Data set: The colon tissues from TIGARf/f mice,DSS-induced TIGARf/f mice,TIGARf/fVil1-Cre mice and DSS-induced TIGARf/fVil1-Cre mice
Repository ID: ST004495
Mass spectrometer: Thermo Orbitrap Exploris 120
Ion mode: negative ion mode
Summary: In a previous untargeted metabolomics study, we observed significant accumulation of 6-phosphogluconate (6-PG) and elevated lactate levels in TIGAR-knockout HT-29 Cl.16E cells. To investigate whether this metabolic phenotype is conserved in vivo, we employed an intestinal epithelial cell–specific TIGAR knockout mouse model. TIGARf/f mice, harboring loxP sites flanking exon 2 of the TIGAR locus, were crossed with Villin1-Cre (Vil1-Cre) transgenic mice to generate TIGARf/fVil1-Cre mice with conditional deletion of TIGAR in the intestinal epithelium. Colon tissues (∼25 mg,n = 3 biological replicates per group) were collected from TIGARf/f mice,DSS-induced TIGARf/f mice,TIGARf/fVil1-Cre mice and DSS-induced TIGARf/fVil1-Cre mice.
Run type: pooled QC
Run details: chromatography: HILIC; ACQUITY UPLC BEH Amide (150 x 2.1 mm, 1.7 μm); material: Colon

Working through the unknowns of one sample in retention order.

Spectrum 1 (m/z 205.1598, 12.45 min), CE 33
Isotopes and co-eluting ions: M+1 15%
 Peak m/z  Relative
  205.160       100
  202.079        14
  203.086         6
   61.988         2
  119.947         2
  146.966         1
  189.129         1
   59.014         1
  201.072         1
The ion is C14H21O-.

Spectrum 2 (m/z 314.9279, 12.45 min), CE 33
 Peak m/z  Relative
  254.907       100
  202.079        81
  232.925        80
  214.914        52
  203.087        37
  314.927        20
Likely inorganic or metal-containing ion.

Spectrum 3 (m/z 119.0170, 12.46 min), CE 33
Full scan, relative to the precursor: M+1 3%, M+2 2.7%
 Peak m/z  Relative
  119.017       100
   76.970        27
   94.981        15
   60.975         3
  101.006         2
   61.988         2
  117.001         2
Likely inorganic or metal-containing ion.

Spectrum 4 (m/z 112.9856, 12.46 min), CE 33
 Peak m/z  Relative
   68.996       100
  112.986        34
Tentatively Trifluoroacetic acid, O=C(O)C(F)(F)F or a related isomer (C2HF3O2, [M-H]-). Class: Carboxylic acids and derivatives.
Peaks: m/z 112.986 C2F3O2- (precursor); m/z 68.996 CF3- loss of CO2
Candidates for C2HF3O2 [M-H]-, with the chance of each: 48% Trifluoroacetic acid, O=C(O)C(F)(F)F; 52% other

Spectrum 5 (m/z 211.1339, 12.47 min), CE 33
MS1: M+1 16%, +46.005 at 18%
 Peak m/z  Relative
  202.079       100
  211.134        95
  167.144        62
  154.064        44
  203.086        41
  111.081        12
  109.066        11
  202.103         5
Ion C12H19O3-, likely [M-H]- of C12H20O3; structure open.

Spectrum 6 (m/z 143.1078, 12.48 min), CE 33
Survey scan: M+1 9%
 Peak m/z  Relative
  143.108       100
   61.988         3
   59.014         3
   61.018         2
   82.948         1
The ion is C8H15O2-.

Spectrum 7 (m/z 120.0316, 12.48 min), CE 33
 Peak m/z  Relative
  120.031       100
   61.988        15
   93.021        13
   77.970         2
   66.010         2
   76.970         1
The ion is C4H2N5-. The spectrum may be mixed.

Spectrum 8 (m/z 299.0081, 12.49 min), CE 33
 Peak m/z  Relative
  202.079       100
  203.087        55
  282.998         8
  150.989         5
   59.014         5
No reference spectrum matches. Formula candidates: C16H12BrO- (62% of fragment height).

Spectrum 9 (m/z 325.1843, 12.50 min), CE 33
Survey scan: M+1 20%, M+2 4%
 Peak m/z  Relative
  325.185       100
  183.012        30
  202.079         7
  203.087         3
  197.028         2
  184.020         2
Tentatively 4-dodecan-6-ylbenzenesulfonic acid, CCCCCCC(CCCCC)c1ccc(S(=O)(=O)O)cc1 or a related isomer (C18H30O3S, [M-H]-). Class: Benzene and substituted derivatives.
Peaks: m/z 325.185 C18H29O3S- (precursor); m/z 197.028 C9H9O3S-; m/z 183.012 C8H7O3S-
Candidates for C18H30O3S [M-H]-, with the chance of each: 30% 4-dodecan-3-ylbenzenesulfonic acid, CCCCCCCCCC(CC)c1ccc(S(=O)(=O)O)cc1; 9% 4-dodecan-2-ylbenzenesulfonic acid, CCCCCCCCCCC(C)c1ccc(S(=O)(=O)O)cc1; 3% 4-dodecan-6-ylbenzenesulfonic acid, CCCCCCC(CCCCC)c1ccc(S(=O)(=O)O)cc1; 3% 4-(4,6,8-trimethylnonan-3-yl)benzenesulfonic acid, CCC(c1ccc(S(=O)(=O)O)cc1)C(C)CC(C)CC(C)C; 55% other

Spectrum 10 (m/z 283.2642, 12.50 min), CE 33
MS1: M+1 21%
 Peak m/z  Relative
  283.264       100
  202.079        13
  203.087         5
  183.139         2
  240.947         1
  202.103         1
The ion is C18H35O2-.

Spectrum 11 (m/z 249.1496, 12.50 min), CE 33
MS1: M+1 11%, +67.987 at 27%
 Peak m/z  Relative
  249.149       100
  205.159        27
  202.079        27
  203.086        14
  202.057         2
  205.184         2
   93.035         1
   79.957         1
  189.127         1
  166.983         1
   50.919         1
Ion C15H21O3-, likely [M-H]- of C15H22O3; structure open.

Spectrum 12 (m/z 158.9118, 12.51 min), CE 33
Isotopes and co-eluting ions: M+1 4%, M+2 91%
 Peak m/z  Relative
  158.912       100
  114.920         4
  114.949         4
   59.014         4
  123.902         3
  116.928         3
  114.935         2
Likely inorganic or metal-containing ion.

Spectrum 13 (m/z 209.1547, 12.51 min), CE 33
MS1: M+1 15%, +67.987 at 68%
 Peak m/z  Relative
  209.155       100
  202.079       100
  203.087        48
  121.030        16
The ion is C13H21O2-. May be an in-source fragment. Some main peaks are unassigned, so the spectrum may be mixed.

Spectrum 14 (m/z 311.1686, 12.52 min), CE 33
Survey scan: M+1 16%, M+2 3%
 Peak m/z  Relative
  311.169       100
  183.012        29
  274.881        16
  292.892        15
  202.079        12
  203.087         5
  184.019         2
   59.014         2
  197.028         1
Ion C17H27O3S-, likely [M-H]- of C17H28O3S; structure open.

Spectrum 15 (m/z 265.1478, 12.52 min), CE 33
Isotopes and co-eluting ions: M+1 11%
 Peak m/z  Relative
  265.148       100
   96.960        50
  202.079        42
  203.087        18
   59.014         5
Tentatively Dodecyl sulfate, CCCCCCCCCCCCOS(=O)(=O)O or a related isomer (C12H26O4S, [M-H]-).
